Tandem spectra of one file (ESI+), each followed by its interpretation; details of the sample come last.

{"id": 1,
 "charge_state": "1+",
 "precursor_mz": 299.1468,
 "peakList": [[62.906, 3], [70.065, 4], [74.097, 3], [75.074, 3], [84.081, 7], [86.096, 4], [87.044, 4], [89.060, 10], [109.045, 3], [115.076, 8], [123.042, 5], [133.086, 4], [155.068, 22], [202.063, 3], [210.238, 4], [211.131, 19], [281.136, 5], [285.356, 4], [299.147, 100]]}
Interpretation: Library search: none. Formula: undetermined. Precursor loses H2O to 281.136. Fragments with one fitting formula: 133.086 C6H13O3+, 115.076 C6H11O2+, 89.060 C4H9O2+, 87.044 C4H7O2+, 86.096 C5H12N+, 84.081 C5H10N+, 74.097 C4H12N+, 70.065 C4H8N+. Often a marker: 133.086 (polyethylene glycol unit), 89.060 (polyethylene glycol unit), 86.096 (leucine or isoleucine immonium); isomers are possible. Retention time: 1.3 min.

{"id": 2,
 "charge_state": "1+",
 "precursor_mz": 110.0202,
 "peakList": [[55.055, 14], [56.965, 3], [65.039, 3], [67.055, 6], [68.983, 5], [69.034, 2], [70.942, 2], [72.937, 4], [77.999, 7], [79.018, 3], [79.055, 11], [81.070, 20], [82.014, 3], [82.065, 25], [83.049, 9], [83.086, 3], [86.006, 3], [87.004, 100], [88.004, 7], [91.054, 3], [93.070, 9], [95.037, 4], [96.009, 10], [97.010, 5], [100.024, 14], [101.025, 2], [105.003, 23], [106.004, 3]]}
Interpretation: Likely magnesium adduct ion: MgC2H4N3O+. Retention time: 1.3 min.

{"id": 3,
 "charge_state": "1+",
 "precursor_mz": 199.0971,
 "peakList": [[74.097, 19], [88.968, 19], [93.070, 29, "C7H9+"], [95.049, 21, "C6H7O+"], [95.086, 31, "C7H11+"], [97.065, 63, "C6H9O+"], [106.992, 22], [107.086, 20, "C8H11+ (loss of C2H4O4)"], [109.101, 24, "C8H13+ (loss of C2H2O4)"], [111.081, 73, "C7H11O+ (loss of C3H4O3)"], [113.060, 46, "C6H9O2+ (loss of C4H6O2)"], [121.065, 26, "C8H9O+ (loss of C2H6O3)"], [121.101, 27], [123.081, 30], [125.003, 21], [128.951, 100], [131.975, 22], [135.081, 37, "C9H11O+ (loss of CH2O2 + H2O)"], [135.946, 32], [137.097, 36], [139.076, 75, "C8H11O2+ (loss of C2H4O2)"], [141.055, 23, "C7H9O3+ (loss of C3H6O)"], [146.962, 34], [158.003, 21], [158.961, 39], [163.076, 24, "C10H11O2+ (loss of 2 H2O)"], [165.091, 23], [181.086, 25, "C10H13O3+ (loss of H2O)"]]}
Interpretation: Best ion formula, uncertain: C10H15O4+. Retention time: 1.3 min.

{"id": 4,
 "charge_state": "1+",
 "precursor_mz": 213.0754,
 "peakList": [[70.065, 7], [79.055, 8, "C6H7+"], [88.076, 33], [93.070, 10, "C7H9+"], [97.065, 19, "C6H9O+"], [107.086, 24, "C8H11+"], [109.065, 24, "C7H9O+"], [109.101, 7], [111.044, 100, "C6H7O2+"], [111.081, 23, "C7H11O+"], [112.048, 7], [123.081, 26], [125.021, 17], [125.060, 10, "C7H9O2+ (loss of C3H4O3)"], [133.065, 9, "C9H9O+ (loss of CH4O4)"], [135.044, 18, "C8H7O2+ (loss of C2H6O3)"], [135.081, 9, "C9H11O+ (loss of CH2O4)"], [137.060, 8, "C8H9O2+ (loss of C2H4O3)"], [139.076, 9, "C8H11O2+ (loss of C2H2O3)"], [149.096, 7], [151.076, 12, "C9H11O2+ (loss of CH2O3)"], [153.055, 21, "C8H9O3+ (loss of C2H4O2)"], [153.091, 18], [155.070, 13, "C8H11O3+ (loss of C2H2O2)"], [169.086, 12, "C9H13O3+ (loss of CO2)"], [179.071, 11], [195.102, 7], [213.076, 9, "C10H13O5+ precursor"]]}
Interpretation: Best ion formula, uncertain: C10H13O5+. This spectrum alone may not be enough to confirm it. Retention time: 1.3 min.

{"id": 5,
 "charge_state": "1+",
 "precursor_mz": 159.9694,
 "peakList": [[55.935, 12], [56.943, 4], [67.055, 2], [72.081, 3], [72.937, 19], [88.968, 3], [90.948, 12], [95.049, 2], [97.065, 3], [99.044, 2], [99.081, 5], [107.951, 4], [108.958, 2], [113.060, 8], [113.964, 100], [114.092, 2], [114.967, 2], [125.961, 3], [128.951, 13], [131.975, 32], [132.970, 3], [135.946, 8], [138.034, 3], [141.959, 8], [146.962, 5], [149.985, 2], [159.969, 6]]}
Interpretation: Reads as inorganic or metal-containing ion. Retention time: 1.3 min.

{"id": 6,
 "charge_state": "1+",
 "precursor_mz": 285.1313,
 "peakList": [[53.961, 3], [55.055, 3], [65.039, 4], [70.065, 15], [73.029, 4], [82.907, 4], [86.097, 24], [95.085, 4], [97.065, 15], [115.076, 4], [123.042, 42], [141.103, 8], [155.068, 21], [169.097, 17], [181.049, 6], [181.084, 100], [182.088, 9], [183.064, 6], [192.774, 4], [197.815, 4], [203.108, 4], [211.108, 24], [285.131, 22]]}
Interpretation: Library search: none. Formula: undetermined. Fragments with one fitting formula: 169.097 C8H13N2O2+, 141.103 C7H13N2O+, 97.065 C6H9O+, 86.097 C5H12N+, 70.065 C4H8N+. Often a marker: 86.097 (leucine or isoleucine immonium), 70.065 (proline immonium); isomers are possible. Retention time: 1.3 min.

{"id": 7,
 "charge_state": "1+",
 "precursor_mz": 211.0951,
 "peakList": [[88.076, 14], [89.060, 13, "C4H9O2+"], [91.054, 9, "C7H7+"], [93.070, 16, "C7H9+"], [96.044, 16], [97.065, 11, "C6H9O+"], [107.086, 17, "C8H11+"], [109.029, 10, "C6H5O2+"], [109.065, 37, "C7H9O+"], [111.044, 80, "C6H7O2+"], [111.081, 16, "C7H11O+"], [123.081, 32], [125.021, 9, "C4H6NaO3+ (loss of C5H10O)"], [135.045, 15], [135.081, 12, "C9H11O+ (loss of H5NaO3)"], [139.076, 10, "C8H11O2+ (loss of CH5NaO2)"], [149.096, 12], [150.092, 9], [151.076, 10, "C9H11O2+ (loss of H5NaO2)"], [151.112, 15], [153.055, 28], [153.091, 21, "C9H13O2+ (loss of H3NaO2)"], [175.112, 10], [193.123, 10], [193.930, 10], [195.102, 10], [195.124, 9], [211.094, 100, "C9H16NaO4+ precursor"]]}
Interpretation: Best ion formula, uncertain: C9H16NaO4+. This spectrum alone may not be enough to confirm it. Retention time: 1.3 min.

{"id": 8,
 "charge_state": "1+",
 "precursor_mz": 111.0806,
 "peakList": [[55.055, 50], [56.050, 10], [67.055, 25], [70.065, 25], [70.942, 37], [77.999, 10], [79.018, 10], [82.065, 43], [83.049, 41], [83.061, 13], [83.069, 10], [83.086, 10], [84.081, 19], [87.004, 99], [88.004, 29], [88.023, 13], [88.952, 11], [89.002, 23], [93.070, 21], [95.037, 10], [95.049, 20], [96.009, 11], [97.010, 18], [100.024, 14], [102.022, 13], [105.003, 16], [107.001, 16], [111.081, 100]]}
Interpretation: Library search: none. Formula: undetermined. Precursor loses H2O to 93.070, CO to 83.086, C2H4 to 83.049. Fragments with one fitting formula: 95.049 C6H7O+, 93.070 C7H9+, 83.086 C6H11+, 83.061 C4H7N2+, 83.049 C5H7O+, 82.065 C5H8N+, 70.065 C4H8N+, 67.055 C5H7+, 56.050 C3H6N+, 55.055 C4H7+. Often a marker: 70.065 (proline immonium); isomers are possible. Retention time: 1.4 min.

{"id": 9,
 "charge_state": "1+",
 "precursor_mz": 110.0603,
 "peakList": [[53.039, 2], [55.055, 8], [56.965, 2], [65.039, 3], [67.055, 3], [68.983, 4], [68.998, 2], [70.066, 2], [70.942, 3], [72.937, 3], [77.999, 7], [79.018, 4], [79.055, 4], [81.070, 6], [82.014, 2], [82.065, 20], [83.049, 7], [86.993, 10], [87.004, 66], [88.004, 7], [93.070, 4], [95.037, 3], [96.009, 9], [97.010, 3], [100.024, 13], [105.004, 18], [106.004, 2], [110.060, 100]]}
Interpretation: Best ion formula, uncertain: C6H8NO+. This scan alone may not settle the call. Retention time: 1.4 min.

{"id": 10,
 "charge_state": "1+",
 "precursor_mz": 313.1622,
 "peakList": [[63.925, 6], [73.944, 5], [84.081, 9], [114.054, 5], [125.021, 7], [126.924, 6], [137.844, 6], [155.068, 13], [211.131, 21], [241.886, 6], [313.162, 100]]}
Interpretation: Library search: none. Formula: undetermined. Fragments with one fitting formula: 84.081 C5H10N+. Often a marker: 84.081 (lysine or pipecolate immonium); isomers are possible. Retention time: 1.4 min.

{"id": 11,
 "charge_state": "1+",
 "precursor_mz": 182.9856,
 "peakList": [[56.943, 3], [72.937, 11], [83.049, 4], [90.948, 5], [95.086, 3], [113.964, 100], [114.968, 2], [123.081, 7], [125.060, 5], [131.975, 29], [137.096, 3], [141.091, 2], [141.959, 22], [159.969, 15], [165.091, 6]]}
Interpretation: Reads as inorganic or metal-containing ion. Retention time: 1.4 min.

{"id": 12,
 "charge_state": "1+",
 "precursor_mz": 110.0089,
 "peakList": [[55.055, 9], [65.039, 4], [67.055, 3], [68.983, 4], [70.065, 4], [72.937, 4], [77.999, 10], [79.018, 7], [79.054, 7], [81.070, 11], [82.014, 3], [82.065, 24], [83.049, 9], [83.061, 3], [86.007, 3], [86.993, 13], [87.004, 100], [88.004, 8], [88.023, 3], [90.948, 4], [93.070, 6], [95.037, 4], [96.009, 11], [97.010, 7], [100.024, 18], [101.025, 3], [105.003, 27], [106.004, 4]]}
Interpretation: Likely magnesium adduct ion: MgC3H4NO2+. Retention time: 1.4 min.

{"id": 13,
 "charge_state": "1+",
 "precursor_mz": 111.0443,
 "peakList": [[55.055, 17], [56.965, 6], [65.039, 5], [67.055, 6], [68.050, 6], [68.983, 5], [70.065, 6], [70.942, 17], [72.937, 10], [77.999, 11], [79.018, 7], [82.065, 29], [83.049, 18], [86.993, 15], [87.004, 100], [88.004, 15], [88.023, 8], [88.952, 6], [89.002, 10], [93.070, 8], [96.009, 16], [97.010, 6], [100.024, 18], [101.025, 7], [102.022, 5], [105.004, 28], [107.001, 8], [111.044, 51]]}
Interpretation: Likely formula C6H6O2 ([M+H]+, ion C6H7O2+). Retention time: 1.5 min.

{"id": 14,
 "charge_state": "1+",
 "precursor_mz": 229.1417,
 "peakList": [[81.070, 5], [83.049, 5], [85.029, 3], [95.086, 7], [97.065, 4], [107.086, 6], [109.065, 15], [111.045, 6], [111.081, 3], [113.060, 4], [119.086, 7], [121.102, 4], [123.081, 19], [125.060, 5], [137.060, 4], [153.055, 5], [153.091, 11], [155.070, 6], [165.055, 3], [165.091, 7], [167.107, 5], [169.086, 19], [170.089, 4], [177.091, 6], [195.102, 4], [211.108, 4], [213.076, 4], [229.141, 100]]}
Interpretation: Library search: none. Formula: undetermined. Fragments with one fitting formula: 111.081 C7H11O+, 107.086 C8H11+, 97.065 C6H9O+, 95.086 C7H11+, 83.049 C5H7O+, 81.070 C6H9+. Retention time: 1.5 min.

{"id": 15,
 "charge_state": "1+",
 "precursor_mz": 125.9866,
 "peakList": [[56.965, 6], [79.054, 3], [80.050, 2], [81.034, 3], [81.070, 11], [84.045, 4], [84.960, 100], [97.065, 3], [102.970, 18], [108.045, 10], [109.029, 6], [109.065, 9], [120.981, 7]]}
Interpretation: Likely calcium adduct ion: CaC3H4NO2+. Retention time: 1.5 min.

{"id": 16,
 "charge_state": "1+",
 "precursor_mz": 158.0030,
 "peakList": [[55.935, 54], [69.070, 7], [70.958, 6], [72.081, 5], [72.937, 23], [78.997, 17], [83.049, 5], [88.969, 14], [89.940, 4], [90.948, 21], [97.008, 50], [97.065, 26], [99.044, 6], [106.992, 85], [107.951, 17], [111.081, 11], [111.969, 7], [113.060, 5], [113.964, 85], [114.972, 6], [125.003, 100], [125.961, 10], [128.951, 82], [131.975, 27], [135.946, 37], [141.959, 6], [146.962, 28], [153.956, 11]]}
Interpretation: Likely iron adduct ion: FeC5H10O2+. Retention time: 1.5 min.

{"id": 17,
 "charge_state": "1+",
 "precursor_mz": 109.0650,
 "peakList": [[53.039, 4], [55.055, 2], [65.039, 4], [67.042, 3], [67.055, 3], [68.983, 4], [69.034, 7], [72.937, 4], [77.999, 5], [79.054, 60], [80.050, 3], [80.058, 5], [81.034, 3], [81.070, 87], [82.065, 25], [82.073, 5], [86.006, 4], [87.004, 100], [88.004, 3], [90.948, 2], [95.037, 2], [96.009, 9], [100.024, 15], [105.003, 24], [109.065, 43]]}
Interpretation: Ion formula C7H9O+; adduct and structure open. Another ion of the same compound would help confirm this. Retention time: 1.5 min.

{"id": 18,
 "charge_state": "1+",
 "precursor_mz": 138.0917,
 "peakList": [[67.055, 4, "C5H7+ (loss of C3H5NO)"], [70.942, 9], [74.097, 6], [79.054, 4, "C6H7+ (loss of C2H5NO)"], [82.065, 5, "C5H8N+ (loss of C3H4O)"], [88.952, 5], [91.054, 3, "C7H7+ (loss of CH5NO)"], [93.070, 14, "C7H9+ (loss of CH3NO)"], [95.060, 10], [95.086, 12, "C7H11+ (loss of HNCO)"], [96.044, 6, "C5H6NO+ (loss of C3H6)"], [97.065, 12, "C6H9O+ (loss of C2H3N)"], [98.060, 5, "C5H8NO+ (loss of C3H4)"], [108.044, 4, "C6H6NO+ (loss of C2H6)"], [110.060, 7, "C6H8NO+ (loss of C2H4)"], [111.055, 3], [111.081, 9, "C7H11O+ (loss of HCN)"], [111.092, 4], [111.969, 25], [113.964, 6], [116.966, 8], [116.972, 4], [121.065, 10, "C8H9O+ (loss of NH3)"], [121.089, 10], [121.102, 3], [128.951, 7], [129.979, 7], [138.092, 100, "C8H12NO+ precursor"]]}
Interpretation: Best ion formula, uncertain: C8H12NO+. This spectrum alone may not be enough to confirm it. Retention time: 1.5 min.

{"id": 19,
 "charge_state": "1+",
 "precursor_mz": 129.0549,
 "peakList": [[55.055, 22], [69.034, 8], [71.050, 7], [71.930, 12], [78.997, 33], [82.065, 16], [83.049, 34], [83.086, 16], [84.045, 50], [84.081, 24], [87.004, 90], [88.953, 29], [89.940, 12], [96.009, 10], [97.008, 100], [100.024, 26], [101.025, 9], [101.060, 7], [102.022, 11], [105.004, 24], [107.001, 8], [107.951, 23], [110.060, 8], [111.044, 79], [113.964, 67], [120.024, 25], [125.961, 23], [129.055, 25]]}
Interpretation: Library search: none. Formula: undetermined. Precursor loses H2O to 111.044, CH2O2 to 83.049, C2H2O3 to 55.055. Fragments with one fitting formula: 111.044 C6H7O2+, 101.060 C5H9O2+, 84.045 C4H6NO+, 83.049 C5H7O+, 71.050 C4H7O+, 69.034 C4H5O+, 55.055 C4H7+. Often a marker: 84.045 (glutamate or glutamine fragment); isomers are possible. Retention time: 1.5 min.

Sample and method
Sample origin: Mus musculus
Mass spectrometer: Q Exactive
Material: feces
Treatment: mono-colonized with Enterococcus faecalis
Dataset: Mono-Colonized GF Reporter Mice
Tags: Germ-free, Mouse
Accession: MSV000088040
